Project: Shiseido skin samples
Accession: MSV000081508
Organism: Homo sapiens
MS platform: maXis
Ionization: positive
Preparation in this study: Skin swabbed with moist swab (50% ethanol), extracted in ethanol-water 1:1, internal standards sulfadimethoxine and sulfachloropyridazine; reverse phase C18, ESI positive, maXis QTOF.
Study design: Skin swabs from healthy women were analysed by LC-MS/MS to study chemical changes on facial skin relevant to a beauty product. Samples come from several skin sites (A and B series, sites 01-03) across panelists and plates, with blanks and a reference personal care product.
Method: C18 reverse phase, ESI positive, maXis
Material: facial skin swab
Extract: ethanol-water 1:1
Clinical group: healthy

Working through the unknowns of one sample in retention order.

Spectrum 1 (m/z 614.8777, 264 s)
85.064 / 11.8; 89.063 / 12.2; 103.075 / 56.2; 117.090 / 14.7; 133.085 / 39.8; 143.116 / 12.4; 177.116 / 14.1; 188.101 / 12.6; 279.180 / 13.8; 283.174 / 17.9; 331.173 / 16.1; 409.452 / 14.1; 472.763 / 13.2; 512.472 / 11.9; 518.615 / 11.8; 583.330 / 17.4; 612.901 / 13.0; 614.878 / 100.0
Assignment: Formula: undetermined. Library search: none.

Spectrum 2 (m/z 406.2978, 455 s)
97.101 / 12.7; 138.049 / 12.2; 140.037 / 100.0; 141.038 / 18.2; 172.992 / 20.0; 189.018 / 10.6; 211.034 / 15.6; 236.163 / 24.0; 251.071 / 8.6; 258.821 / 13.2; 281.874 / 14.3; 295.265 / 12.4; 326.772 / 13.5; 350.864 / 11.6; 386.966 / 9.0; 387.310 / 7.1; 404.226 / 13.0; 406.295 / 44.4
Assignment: Tentative composition C21H44NO4S+. This scan alone may not settle the call.

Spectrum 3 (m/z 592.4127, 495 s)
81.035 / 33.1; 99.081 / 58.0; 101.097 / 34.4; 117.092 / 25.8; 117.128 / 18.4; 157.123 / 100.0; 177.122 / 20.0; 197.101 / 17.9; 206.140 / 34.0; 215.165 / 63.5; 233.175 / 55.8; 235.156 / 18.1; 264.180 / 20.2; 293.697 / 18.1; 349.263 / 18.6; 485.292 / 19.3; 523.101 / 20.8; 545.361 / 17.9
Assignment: Fragments with one fitting formula: 117.128 C7H17O+, 81.035 C5H5O+. Formula: undetermined. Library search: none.

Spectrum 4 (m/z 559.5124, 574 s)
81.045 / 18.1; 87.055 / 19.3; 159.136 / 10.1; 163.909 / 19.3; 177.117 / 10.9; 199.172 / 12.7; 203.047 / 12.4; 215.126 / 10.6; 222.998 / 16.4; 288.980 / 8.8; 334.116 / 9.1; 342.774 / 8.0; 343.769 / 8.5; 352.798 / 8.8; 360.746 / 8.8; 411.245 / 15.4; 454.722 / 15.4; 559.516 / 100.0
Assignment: Fragments with one fitting formula: 87.055 C3H7N2O+, 81.045 C4H5N2+. Formula: undetermined. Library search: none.
